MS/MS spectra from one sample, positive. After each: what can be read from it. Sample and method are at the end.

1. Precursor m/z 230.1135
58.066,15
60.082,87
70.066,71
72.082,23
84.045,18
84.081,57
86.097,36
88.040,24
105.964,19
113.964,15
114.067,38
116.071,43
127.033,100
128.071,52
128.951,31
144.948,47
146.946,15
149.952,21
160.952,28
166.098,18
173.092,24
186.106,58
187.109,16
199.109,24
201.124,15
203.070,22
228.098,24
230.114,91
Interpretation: Best ion formula, uncertain: C9H16N3O4+. The call may need more than this one scan. Estimated probability 0.82. RT 787 s.
Possible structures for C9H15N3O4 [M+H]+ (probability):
- 39% asparagylproline, NC(=O)CC(N)C(=O)N1CCCC1C(=O)O
- 61% none of these
Annotated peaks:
- m/z 230.114 C9H16N3O4+ precursor
- m/z 173.092 C7H13N2O3+ (C2H3NO lost)
- m/z 166.098 C8H12N3O+ (CH2O2 + H2O lost)
- m/z 128.071 C6H10NO2+ (C3H6N2O2 lost)
- m/z 116.071 C5H10NO2+ (C4H6N2O2 lost)
- m/z 114.067 C4H8N3O+ (C5H8O3 lost)
- m/z 88.040 C3H6NO2+ (C6H10N2O2 lost)
- m/z 86.097 C5H12N+ (C4H4N2O4 lost)
- m/z 84.081 C5H10N+ (C4H6N2O4 lost)
- m/z 84.045 C4H6NO+ (C5H10N2O3 lost)
- m/z 72.082 C4H10N+ (C5H6N2O4 lost)
- m/z 70.066 C4H8N+ (C5H8N2O4 lost)
- m/z 60.082 C3H10N+ (C6H6N2O4 lost)
- m/z 58.066 C3H8N+ (C6H8N2O4 lost)

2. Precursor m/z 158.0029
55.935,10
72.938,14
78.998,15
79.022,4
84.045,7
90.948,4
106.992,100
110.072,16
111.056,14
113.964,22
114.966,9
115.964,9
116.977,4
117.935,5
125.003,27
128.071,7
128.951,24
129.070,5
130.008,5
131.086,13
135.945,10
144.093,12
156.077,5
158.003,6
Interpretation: No confident formula. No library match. RT 788 s.

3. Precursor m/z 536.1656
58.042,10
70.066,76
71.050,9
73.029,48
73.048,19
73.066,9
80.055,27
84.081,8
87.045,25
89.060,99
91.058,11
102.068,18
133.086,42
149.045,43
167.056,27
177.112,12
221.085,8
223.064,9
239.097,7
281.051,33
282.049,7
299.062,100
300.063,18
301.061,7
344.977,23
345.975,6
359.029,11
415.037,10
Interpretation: Small ions: 133.086 C6H13O3+, 89.060 C4H9O2+, 87.045 C4H7O2+, 84.081 C5H10N+. Often a marker: 133.086 (polyethylene glycol unit), 89.060 (polyethylene glycol unit); isomers are possible. No confident formula. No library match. RT 789 s.

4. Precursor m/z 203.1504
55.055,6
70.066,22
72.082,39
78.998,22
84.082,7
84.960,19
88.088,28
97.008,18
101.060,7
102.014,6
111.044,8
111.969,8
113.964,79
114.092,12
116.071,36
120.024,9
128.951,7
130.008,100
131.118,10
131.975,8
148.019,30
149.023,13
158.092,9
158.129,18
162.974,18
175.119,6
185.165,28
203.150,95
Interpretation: Ion C8H19N4O2+, likely [M+H]+ of C8H18N4O2; structure open. Some main peaks are unassigned, so the spectrum may be mixed. RT 789 s.

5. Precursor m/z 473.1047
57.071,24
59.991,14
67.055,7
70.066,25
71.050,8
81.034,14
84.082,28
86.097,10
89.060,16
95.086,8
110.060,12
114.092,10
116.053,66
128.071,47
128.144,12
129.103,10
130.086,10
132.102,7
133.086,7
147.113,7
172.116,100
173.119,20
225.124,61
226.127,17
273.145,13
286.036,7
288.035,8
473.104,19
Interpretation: Small ions: 147.113 C6H15N2O2+, 133.086 C6H13O3+, 132.102 C6H14NO2+, 130.086 C6H12NO2+, 129.103 C6H13N2O+, 128.144 C8H18N+, 128.071 C6H10NO2+, 114.092 C6H12NO+, 110.060 C6H8NO+, 95.086 C7H11+, 86.097 C5H12N+. Candidate ion formulas, none certain: C19H25N2O8S2+ (64% of fragment height). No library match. RT 791 s.

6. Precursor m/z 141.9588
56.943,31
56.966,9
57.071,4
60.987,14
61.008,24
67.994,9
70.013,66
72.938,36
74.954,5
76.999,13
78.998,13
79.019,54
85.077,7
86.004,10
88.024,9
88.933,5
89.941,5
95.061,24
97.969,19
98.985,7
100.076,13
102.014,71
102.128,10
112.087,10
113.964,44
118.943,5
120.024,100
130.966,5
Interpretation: Mass differences fit CO to 113.964, CO2 to 97.969. No confident formula. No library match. RT 793 s.

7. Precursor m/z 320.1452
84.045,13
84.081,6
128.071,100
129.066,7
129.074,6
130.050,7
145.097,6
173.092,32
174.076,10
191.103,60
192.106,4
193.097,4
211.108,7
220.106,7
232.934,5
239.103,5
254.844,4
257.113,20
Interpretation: Tentatively gamma-glutamyl-meso-diaminopimelic acid, NC(CCCC(NC(=O)CCC(N)C(=O)O)C(=O)O)C(=O)O or a related isomer (C12H21N3O7, [M+H]+). Estimated probability 0.51. RT 794 s.
Possible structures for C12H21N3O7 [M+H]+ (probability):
- 30% gamma-glutamyl-meso-diaminopimelic acid, NC(CCCC(NC(=O)CCC(N)C(=O)O)C(=O)O)C(=O)O
- 70% none of these
Annotated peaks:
- m/z 257.113 C11H17N2O5+ (CH5NO2 lost)
- m/z 239.103 C11H15N2O4+ (CH7NO3 lost)
- m/z 211.108 C10H15N2O3+ (C2H7NO4 lost)
- m/z 193.097 C10H13N2O2+ (C2H9NO5 lost)
- m/z 191.103 C7H15N2O4+ (C5H7NO3 lost)
- m/z 174.076 C7H12NO4+ (C5H10N2O3 lost)
- m/z 173.092 C7H13N2O3+ (C5H9NO4 lost)
- m/z 145.097 C6H13N2O2+ (C6H9NO5 lost)
- m/z 130.050 C5H8NO3+ (C7H14N2O4 lost)
- m/z 129.066 C5H9N2O2+ (C7H13NO5 lost)
- m/z 128.071 C6H10NO2+ (C6H12N2O5 lost)
- m/z 84.081 C5H10N+
- m/z 84.045 C4H6NO+

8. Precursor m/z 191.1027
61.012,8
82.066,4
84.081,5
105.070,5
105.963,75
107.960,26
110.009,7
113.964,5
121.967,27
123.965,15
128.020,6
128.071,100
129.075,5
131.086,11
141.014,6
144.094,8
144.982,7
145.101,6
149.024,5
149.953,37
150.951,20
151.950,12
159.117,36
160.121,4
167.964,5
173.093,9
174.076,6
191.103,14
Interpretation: Composition C7H15N2O4+; not identified further. Possibly formed in the source. Some main peaks are unassigned, so the spectrum may be mixed. RT 795 s.

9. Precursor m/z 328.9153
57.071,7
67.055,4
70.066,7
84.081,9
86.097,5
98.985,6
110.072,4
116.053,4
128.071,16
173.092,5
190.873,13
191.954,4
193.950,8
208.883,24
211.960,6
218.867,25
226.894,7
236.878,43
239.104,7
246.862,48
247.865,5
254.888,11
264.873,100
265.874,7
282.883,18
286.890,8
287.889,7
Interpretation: Small ions: 128.071 C6H10NO2+, 86.097 C5H12N+, 84.081 C5H10N+. No confident formula. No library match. RT 795 s.

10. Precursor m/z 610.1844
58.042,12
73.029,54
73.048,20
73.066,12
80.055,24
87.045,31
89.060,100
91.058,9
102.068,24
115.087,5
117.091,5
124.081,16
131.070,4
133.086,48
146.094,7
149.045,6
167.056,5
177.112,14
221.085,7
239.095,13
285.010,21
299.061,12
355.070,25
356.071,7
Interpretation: Small ions: 149.045 C5H9O5+, 133.086 C6H13O3+, 115.087 C5H11N2O+, 89.060 C4H9O2+, 87.045 C4H7O2+. Often a marker: 133.086 (polyethylene glycol unit), 89.060 (polyethylene glycol unit); isomers are possible. No confident formula. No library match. RT 795 s.

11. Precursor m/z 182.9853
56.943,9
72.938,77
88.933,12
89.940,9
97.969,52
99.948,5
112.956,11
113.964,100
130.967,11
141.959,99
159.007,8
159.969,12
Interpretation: Likely inorganic or metal-containing ion. Estimated probability 0.80. RT 797 s.

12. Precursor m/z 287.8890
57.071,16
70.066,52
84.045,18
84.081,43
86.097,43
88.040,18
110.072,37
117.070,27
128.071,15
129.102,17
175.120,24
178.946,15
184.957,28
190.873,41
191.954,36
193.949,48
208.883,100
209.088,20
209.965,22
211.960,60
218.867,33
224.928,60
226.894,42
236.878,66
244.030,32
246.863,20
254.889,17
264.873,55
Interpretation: Small ions: 86.097 C5H12N+. Often a marker: 86.097 (leucine or isoleucine immonium); isomers are possible. No confident formula. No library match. RT 797 s.

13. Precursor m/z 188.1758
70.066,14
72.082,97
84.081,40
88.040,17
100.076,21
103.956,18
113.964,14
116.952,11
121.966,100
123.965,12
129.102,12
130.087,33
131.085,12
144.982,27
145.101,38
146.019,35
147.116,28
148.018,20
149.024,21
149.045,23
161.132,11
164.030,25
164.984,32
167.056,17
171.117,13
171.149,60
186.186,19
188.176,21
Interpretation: Ion C9H22N3O+, likely [M+H]+ of C9H21N3O; structure open. Some main peaks are unassigned, so the spectrum may be mixed. RT 798 s.

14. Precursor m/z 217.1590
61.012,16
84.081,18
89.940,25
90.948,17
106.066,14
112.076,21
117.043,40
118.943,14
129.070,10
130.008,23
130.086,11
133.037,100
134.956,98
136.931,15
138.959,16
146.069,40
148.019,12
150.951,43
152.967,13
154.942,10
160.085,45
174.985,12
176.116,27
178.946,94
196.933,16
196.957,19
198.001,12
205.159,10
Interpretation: Small ions: 129.070 C10H9+. No confident formula. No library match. RT 798 s.

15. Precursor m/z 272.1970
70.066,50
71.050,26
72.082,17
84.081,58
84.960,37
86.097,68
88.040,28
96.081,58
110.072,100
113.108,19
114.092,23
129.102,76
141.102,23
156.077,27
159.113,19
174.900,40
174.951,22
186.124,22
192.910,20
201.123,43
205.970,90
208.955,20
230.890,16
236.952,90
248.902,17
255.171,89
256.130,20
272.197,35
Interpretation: Mass differences fit NH3 to 255.171. Small ions: 159.113 C7H15N2O2+, 156.077 C6H10N3O2+, 141.102 C7H13N2O+, 129.102 C6H13N2O+, 114.092 C6H12NO+, 113.108 C6H13N2+, 110.072 C5H8N3+, 96.081 C6H10N+, 88.040 C3H6NO2+, 86.097 C5H12N+, 84.081 C5H10N+. Often a marker: 110.072 (histidine immonium), 86.097 (leucine or isoleucine immonium), 84.081 (lysine or pipecolate immonium); isomers are possible. No confident formula. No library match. RT 799 s.

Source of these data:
Source: Streptomyces nojiriensis
Instrument: Q Exactive HF
Sample metadata: genotype: wild type; genome: CP071139; material: culture extract; strain: JCM 3382
Data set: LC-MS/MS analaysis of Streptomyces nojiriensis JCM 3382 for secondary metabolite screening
Keywords: Streptomyces nojiriensis JCM 3382, antibiotics, nojirimycin, biosynthetic gene cluster, secondary metabolism, comparative genomics
MassIVE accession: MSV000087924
